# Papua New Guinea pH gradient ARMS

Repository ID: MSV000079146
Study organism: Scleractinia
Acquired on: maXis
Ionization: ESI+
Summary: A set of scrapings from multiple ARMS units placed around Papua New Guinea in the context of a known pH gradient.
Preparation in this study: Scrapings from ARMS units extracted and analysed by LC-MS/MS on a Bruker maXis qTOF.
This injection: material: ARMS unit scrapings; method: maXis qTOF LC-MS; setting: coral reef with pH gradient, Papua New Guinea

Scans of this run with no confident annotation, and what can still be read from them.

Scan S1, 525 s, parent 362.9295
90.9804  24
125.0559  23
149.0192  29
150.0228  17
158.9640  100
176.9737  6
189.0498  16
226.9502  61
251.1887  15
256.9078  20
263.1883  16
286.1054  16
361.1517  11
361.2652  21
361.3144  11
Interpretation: Reads as inorganic or metal-containing ion. This scan alone may not settle the call.

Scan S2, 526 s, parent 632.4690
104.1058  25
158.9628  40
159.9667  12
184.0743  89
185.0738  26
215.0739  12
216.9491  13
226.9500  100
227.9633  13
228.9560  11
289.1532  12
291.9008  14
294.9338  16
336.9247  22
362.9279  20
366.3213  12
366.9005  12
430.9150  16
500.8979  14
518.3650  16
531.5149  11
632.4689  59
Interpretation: Ion formula probably C34H67NO7P+. Much of the strong signal is not assigned to this ion.

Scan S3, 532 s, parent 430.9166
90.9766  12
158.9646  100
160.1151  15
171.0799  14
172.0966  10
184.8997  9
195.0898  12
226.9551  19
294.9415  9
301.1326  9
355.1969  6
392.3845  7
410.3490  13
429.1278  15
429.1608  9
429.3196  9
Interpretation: Reads as inorganic or metal-containing ion. This scan alone may not settle the call.

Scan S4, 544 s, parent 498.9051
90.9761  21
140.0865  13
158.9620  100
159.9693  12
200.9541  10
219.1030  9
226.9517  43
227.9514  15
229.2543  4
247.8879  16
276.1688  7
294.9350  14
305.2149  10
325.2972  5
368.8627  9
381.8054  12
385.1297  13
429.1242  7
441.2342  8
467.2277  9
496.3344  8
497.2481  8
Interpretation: Reads as inorganic or metal-containing ion.

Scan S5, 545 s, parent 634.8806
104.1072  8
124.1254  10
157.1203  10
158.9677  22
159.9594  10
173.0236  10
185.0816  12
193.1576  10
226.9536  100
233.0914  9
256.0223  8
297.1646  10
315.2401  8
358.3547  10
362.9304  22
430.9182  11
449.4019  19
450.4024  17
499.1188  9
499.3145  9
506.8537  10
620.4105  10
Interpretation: Reads as inorganic or metal-containing ion. This scan alone may not settle the call.

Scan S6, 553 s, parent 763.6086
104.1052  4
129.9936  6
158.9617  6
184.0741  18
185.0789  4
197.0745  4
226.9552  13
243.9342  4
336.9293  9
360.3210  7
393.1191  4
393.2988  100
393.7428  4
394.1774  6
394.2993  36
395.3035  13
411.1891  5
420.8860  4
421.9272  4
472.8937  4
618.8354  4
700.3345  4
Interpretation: The ion is C44H84NaO8+. This scan alone may not settle the call.

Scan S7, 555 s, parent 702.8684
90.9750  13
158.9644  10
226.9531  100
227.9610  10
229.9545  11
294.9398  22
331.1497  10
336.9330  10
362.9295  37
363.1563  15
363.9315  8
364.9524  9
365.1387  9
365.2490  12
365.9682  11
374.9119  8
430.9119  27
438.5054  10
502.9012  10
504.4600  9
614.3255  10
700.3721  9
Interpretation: Probably not a sample metabolite as such: salt cluster ion, C10H6O16F6Na9+. This scan alone may not settle the call.

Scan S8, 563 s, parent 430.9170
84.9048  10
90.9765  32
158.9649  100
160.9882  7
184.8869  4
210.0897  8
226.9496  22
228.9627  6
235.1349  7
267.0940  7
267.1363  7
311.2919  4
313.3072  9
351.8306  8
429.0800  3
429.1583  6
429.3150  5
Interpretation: Reads as inorganic or metal-containing ion.
